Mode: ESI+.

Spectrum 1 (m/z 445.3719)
443.337;100,
427.359;37 [C29H47O2+],
409.345;17 [C29H45O+],
287.204;29 [C19H27O2+],
191.108;15 [C12H15O2+],
175.112;11 [C12H15O+],
173.100;16,
161.098;14,
135.118;18 [C10H15+],
123.119;10 [C9H15+],
121.101;13 [C9H13+],
109.102;14 [C8H13+],
107.089;13,
95.086;17 [C7H11+]
ID: Likely formula C29H48O3 ([M+H]+, ion C29H49O3+). Likely class: Steroids and steroid derivatives. A better scan would help confirm this. (p = 0.71). tR 8.3 min.

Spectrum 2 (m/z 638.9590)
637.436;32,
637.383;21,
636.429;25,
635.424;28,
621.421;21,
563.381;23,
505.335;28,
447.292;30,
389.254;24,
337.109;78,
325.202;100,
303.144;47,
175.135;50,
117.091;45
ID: Unassigned. tR 8.6 min.

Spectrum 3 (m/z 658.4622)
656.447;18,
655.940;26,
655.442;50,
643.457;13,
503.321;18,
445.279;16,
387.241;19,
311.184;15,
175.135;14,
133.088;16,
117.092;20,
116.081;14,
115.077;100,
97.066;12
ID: Unknown. tR 9.0 min.

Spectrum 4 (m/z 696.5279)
696.532;3 [C36H74NO11+ (precursor)],
693.469;3,
577.390;2,
543.220;2,
310.284;21,
309.281;100 [C20H37O2+],
177.114;5,
133.086;12 [C6H13O3+],
89.061;4 [C4H9O2+]
ID: Tentatively CCCCCCCCC=CCCCCCCCC(=O)OCCOCCOCCOCCOCCOCCOCCOCCOCCO or a related isomer (C36H70O11, [M+NH4]+). (p = 0.54). tR 8.5 min.
Chance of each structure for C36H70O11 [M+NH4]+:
- CCCCCCCCC=CCCCCCCCC(=O)OCCOCCOCCOCCOCCOCCOCCOCCOCCO, p=0.54
- none of these, p=0.46

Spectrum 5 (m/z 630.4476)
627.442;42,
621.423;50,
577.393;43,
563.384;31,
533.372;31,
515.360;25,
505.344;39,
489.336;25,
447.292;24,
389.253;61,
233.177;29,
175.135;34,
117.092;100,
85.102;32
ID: By mass alone: 85.102 C6H13+. tR 8.6 min.

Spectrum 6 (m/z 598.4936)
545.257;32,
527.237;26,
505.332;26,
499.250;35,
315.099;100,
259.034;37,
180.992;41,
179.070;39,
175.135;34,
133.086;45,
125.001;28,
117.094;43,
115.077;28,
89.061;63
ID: By mass alone: 115.077 C6H11O2+, 89.061 C4H9O2+. Commonly read as 89.061 (polyethylene glycol unit), though other structures fit. tR 8.4 min.

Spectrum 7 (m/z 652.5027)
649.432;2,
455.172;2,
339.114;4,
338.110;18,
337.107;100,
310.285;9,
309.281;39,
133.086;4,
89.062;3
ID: Composition C34H70NO10+; not identified further. tR 8.5 min.

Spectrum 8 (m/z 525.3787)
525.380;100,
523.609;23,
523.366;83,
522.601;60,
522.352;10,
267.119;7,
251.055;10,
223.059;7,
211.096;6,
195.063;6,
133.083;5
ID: Best ion formula, uncertain: C28H54NaO7+. A better scan would help confirm this. tR 8.6 min.

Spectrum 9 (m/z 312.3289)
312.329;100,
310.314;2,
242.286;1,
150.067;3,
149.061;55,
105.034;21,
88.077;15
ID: Composition C20H42NO+; not identified further. A better scan would help confirm this. tR 8.9 min.

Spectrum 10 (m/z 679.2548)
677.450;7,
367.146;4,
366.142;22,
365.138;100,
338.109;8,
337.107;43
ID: Formula candidates: C40H39O10+ (86% of fragment height); C33H43O15+ (89% of fragment height). tR 8.7 min.

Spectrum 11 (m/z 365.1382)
365.139;100 [C22H21O5+ (precursor)],
243.097;11,
173.132;12,
161.134;10,
159.119;33 [C12H15+],
157.104;16,
147.118;17 [C11H15+],
145.102;42 [C11H13+],
133.102;26 [C10H13+],
131.088;12,
107.086;13 [C8H11+],
105.072;11 [C8H9+],
95.086;10 [C7H11+],
81.071;10 [C6H9+]
ID: Best ion formula, uncertain: C22H21O5+. (p = 0.64). tR 8.8 min.

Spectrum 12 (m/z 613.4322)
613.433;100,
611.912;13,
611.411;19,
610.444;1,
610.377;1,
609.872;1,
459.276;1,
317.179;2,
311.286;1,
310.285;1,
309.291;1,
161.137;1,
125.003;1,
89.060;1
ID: Composition C32H62NaO9+; not identified further. Another ion of the same compound would help confirm this. tR 8.6 min.

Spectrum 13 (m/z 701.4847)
701.485;100 [C36H70NaO11+ (precursor)],
699.488;1,
698.446;1,
687.488;1,
365.134;1,
311.288;1,
310.285;3,
309.282;2 [C20H37O2+],
184.074;1,
169.027;1,
133.086;1 [C6H13O3+],
125.003;1
ID: Tentatively CCCCCCCCC=CCCCCCCCC(=O)OCCOCCOCCOCCOCCOCCOCCOCCOCCO or a related isomer (C36H70O11, [M+Na]+). A better scan would help confirm this. (p = 0.56). tR 8.5 min.
Chance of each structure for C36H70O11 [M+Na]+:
- CCCCCCCCC=CCCCCCCCC(=O)OCCOCCOCCOCCOCCOCCOCCOCCOCCO, p=0.56
- none of these, p=0.44

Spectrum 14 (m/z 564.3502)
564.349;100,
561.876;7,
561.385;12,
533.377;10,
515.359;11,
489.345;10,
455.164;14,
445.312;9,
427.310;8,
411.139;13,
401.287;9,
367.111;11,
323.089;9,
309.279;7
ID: Unknown. tR 8.7 min.

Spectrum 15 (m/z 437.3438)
437.344;100 [C30H45O2+ (precursor)],
423.364;2,
419.331;3 [C30H43O+],
287.243;4,
235.170;1 [C15H23O2+],
233.193;2 [C16H25O+],
215.183;1,
187.147;1 [C14H19+],
177.164;1 [C13H21+],
149.134;1 [C11H17+],
149.099;1,
135.118;2 [C10H15+],
121.102;2 [C9H13+],
95.088;2
ID: Best ion formula, uncertain: C30H45O2+. (p = 0.76). tR 8.9 min.

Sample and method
Organism or sample type: Homo sapiens
Instrument: maXis
Preparation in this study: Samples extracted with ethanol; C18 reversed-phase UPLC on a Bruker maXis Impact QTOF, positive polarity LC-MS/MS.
Method: C18 RP-UPLC maXis Impact positive mode
Material: oral cavity swab
Clinical group: healthy late preterm infant
MassIVE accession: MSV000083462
